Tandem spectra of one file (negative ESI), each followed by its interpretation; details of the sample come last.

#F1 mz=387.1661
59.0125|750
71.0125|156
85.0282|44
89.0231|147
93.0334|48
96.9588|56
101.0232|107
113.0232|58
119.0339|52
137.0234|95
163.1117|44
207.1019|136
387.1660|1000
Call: Tentative composition C18H27O9-. The call may need more than this one scan. CE 27.5.

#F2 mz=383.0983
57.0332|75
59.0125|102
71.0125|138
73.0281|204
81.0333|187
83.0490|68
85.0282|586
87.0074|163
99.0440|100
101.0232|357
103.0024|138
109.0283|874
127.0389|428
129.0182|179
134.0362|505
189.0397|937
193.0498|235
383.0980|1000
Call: Ion formula C17H19O10-; adduct and structure open. CE 27.5.

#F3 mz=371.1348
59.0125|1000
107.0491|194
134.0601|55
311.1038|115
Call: Tentative composition C17H23O9-. CE 27.5.

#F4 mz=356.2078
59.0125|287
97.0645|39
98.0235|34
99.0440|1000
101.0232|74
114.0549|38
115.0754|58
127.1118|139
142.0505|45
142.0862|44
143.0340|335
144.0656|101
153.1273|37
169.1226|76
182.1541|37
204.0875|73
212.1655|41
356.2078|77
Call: C18H30NO6-; most likely C18H31NO6 as [M-H]-. No structure assigned. CE 27.5.

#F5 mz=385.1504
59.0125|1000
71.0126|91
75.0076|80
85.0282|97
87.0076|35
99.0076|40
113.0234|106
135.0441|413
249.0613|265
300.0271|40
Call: Ion formula C18H25O9-; adduct and structure open. CE 27.5.

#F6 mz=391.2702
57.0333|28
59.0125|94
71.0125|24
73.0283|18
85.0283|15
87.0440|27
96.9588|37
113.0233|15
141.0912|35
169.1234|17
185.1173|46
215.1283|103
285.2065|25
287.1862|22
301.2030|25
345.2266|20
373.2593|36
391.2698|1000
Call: C20H39O7-; most likely C20H40O7 as [M-H]-. No structure assigned. CE 27.5.

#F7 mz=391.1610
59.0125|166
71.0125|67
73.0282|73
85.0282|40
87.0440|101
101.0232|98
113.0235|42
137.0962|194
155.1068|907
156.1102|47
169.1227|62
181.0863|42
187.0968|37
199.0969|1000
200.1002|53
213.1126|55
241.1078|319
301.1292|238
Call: Tentative composition C17H27O10-. (p = 0.83). CE 27.5.
Peaks:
  169.1227: C10H17O2-
  181.0863: C10H13O3-
  199.0969: C10H15O4-
  213.1126: C11H17O4-
  241.1078: C12H17O5-
  301.1292: C14H21O7- (loss of C3H6O3)

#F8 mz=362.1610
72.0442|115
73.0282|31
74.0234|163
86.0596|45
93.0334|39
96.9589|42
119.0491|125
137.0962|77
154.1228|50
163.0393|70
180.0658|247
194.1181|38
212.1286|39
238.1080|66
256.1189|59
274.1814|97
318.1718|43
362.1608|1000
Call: C19H24NO6-; most likely C19H25NO6 as [M-H]-. No structure assigned. CE 27.5.

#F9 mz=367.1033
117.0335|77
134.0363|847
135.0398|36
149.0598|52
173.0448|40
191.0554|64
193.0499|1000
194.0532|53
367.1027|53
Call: Tentatively 3-O-Feruloylquinic acid, COc1cc(C=CC(=O)OC2CC(O)(C(=O)O)CC(O)C2O)ccc1O or a related isomer (C17H20O9, [M-H]-). The call may need more than this one scan. (p = 0.55). CE 27.5.
Peaks:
  173.0448: C7H9O5-
  191.0554: C7H11O6-
  193.0499: C10H9O4-
  367.1027: C17H19O9- precursor
Ranked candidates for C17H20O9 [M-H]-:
  3-O-Feruloylquinic acid, COc1cc(C=CC(=O)OC2CC(O)(C(=O)O)CC(O)C2O)ccc1O: 0.24
  4-Feruloylquinic acid, COc1cc(C=CC(=O)OC2C(O)CC(O)(C(=O)O)CC2O)ccc1O: 0.16
  COc1ccc(C=CC(=O)OC2C(O)CC(O)(C(=O)O)CC2O)cc1O: 0.08
  COc1ccc(C=CC(=O)OC2CC(O)(C(=O)O)CC(O)C2O)cc1O: 0.06
  Methyl chlorogenate, COC(=O)C1(O)CC(O)C(O)C(OC(=O)C=Cc2ccc(O)c(O)c2)C1: 0.05
  not listed: 0.41

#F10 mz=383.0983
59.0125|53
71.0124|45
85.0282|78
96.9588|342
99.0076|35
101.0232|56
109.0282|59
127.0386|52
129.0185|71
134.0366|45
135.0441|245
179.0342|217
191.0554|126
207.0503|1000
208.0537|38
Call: C17H19O10-; most likely C17H20O10 as [M-H]-. No structure assigned. (p = 0.88). CE 27.5.
Peaks:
  129.0185: C5H5O4-
  179.0342: C9H7O4-
  191.0554: C7H11O6-
  207.0503: C7H11O7-

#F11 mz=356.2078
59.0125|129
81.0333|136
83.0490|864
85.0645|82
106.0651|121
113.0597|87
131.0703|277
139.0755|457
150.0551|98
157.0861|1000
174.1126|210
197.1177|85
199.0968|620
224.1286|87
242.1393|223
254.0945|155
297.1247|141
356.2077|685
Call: C18H30NO6-; most likely C18H31NO6 as [M-H]-. No structure assigned. CE 27.5.

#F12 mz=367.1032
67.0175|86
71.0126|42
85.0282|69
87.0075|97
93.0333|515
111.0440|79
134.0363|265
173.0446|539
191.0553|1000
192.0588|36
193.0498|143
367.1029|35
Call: Tentative composition C17H19O9-. The call may need more than this one scan. CE 27.5.

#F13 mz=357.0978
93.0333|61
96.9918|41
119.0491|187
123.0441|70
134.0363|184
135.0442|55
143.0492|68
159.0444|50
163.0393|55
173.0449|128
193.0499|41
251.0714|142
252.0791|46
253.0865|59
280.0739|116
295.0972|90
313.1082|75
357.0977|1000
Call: Tentative composition C19H17O7-. The call may need more than this one scan. (p = 0.70). CE 27.5.
Peaks:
  159.0444: C10H7O2-
  163.0393: C9H7O3-
  173.0449: C7H9O5-
  193.0499: C10H9O4-
  251.0714: C16H11O3-
  252.0791: C16H12O3-•
  253.0865: C16H13O3-
  280.0739: C17H12O4-•
  295.0972: C18H15O4- (loss of CH2O3)
  313.1082: C18H17O5- (loss of CO2)
  357.0977: C19H17O7- precursor
Ranked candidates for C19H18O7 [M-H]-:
  COc1ccc(C=CC(=O)OCC(=O)Cc2ccc(O)c(O)c2)cc1O: 0.08
  COc1cc(C=CC(=O)OCC(=O)Cc2ccc(O)c(O)c2)ccc1O: 0.03
  not listed: 0.89

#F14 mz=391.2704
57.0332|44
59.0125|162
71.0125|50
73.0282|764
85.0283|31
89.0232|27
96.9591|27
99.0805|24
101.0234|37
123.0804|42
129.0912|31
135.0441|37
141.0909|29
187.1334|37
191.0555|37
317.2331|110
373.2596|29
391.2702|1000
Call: Tentative composition C20H39O7-. CE 27.5.

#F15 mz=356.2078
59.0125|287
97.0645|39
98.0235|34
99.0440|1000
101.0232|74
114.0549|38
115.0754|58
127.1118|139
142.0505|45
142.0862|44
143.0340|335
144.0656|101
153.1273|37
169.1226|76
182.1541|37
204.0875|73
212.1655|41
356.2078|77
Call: C18H30NO6-; most likely C18H31NO6 as [M-H]-. No structure assigned. CE 27.5.

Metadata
Organism listed for the study: Vachellia farnesiana
Acquired on: Q Exactive
Dataset: Reference metabolome of Vachellia farnesiana, several tissues, redundant spectra removed
